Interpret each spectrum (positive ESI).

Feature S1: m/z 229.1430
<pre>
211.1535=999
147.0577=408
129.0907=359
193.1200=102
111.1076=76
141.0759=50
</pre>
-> Ion formula C12H21O4+; adduct and structure open. This scan alone may not settle the call. Some main peaks are unassigned, so the spectrum may be mixed. RT 1.0 min.

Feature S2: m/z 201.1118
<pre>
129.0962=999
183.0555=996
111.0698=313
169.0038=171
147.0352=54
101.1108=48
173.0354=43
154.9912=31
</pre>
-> Tentative composition C10H17O4+. This scan alone may not settle the call. Some main peaks are unassigned, so the spectrum may be mixed. RT 1.1 min.

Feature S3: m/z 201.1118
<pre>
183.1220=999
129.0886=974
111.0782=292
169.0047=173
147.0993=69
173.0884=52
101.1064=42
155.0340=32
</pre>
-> Tentative composition C10H17O4+. This scan alone may not settle the call. Some main peaks are unassigned, so the spectrum may be mixed. RT 1.0 min.

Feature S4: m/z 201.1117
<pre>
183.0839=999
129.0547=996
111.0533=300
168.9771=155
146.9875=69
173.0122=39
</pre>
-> Tentative composition C10H17O4+. This scan alone may not settle the call. Some main peaks are unassigned, so the spectrum may be mixed. RT 1.0 min.

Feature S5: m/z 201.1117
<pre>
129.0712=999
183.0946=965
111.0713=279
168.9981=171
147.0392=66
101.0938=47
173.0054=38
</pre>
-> Tentative composition C10H17O4+. This scan alone may not settle the call. Some main peaks are unassigned, so the spectrum may be mixed. RT 1.0 min.

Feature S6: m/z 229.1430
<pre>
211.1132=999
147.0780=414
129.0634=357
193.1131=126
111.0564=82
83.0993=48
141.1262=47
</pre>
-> Tentative composition C12H21O4+. This scan alone may not settle the call. Some main peaks are unassigned, so the spectrum may be mixed. RT 0.9 min.

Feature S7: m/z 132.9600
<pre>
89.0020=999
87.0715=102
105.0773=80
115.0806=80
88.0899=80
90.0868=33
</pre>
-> Likely inorganic or metal-containing ion. This scan alone may not settle the call. RT 1.0 min.

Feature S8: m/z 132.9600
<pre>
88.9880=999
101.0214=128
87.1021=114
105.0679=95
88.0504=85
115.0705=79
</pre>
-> Likely inorganic or metal-containing ion. This scan alone may not settle the call. RT 1.0 min.

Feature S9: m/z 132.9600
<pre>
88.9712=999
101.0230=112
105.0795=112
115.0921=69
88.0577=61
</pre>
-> Likely inorganic or metal-containing ion. This scan alone may not settle the call. RT 0.9 min.

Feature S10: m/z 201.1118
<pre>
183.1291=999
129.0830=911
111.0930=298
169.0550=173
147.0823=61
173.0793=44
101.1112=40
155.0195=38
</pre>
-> Tentative composition C10H17O4+. This scan alone may not settle the call. Some main peaks are unassigned, so the spectrum may be mixed. RT 1.0 min.

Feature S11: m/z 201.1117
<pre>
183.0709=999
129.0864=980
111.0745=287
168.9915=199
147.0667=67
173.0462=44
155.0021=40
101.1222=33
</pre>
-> Tentative composition C10H17O4+. This scan alone may not settle the call. Some main peaks are unassigned, so the spectrum may be mixed. RT 0.9 min.

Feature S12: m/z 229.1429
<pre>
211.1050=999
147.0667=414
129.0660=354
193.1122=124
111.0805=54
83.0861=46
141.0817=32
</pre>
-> Tentative composition C12H21O4+. This scan alone may not settle the call. Some main peaks are unassigned, so the spectrum may be mixed. RT 1.1 min.

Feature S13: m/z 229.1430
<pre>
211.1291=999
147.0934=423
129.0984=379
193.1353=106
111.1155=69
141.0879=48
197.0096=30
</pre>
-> Tentative composition C12H21O4+. This scan alone may not settle the call. RT 1.0 min.

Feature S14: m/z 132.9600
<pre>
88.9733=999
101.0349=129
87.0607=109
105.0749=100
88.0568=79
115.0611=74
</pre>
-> Likely inorganic or metal-containing ion. This scan alone may not settle the call. RT 1.1 min.

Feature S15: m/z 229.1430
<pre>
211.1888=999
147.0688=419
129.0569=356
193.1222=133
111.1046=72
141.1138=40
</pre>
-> Ion formula C12H21O4+; adduct and structure open. This scan alone may not settle the call. Some main peaks are unassigned, so the spectrum may be mixed. RT 1.0 min.

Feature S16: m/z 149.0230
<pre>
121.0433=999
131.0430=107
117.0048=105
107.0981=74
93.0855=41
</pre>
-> Tentative composition C8H5O3+. This scan alone may not settle the call. Some main peaks are unassigned, so the spectrum may be mixed. RT 1.0 min.

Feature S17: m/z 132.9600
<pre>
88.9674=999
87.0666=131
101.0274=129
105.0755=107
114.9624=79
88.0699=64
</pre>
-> Likely inorganic or metal-containing ion. This scan alone may not settle the call. RT 1.0 min.

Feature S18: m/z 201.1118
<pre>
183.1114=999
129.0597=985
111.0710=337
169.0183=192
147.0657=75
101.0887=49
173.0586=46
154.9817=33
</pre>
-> Tentative composition C10H17O4+. This scan alone may not settle the call. Some main peaks are unassigned, so the spectrum may be mixed. RT 0.9 min.

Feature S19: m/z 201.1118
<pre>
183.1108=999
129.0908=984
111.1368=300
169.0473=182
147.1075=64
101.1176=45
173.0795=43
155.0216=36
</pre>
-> Tentative composition C10H17O4+. This scan alone may not settle the call. Some main peaks are unassigned, so the spectrum may be mixed. RT 1.0 min.

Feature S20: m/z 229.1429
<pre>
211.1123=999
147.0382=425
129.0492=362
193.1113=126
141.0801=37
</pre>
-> Tentative composition C12H21O4+. This scan alone may not settle the call. Some main peaks are unassigned, so the spectrum may be mixed. RT 1.0 min.

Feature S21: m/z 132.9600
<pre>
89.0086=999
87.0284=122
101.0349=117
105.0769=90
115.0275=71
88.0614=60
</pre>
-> Likely inorganic or metal-containing ion. This scan alone may not settle the call. RT 1.0 min.

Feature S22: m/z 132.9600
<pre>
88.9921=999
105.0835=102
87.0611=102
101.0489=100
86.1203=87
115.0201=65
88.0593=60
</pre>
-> Likely inorganic or metal-containing ion. This scan alone may not settle the call. RT 1.0 min.

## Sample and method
Species: Homo sapiens
MS platform: LTQ Orbitrap Velos (Thermo Scientific)
Study design: Untargeted metabolomics of maternal plasma to study metabolic changes across the three trimesters of pregnancy. Runs are individual plasma samples and pooled QC injections acquired in two batches in positive mode.
This injection: material: maternal plasma
Title: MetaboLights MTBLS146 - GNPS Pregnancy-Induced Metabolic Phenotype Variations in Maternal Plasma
Tags: Homo sapiens
Repository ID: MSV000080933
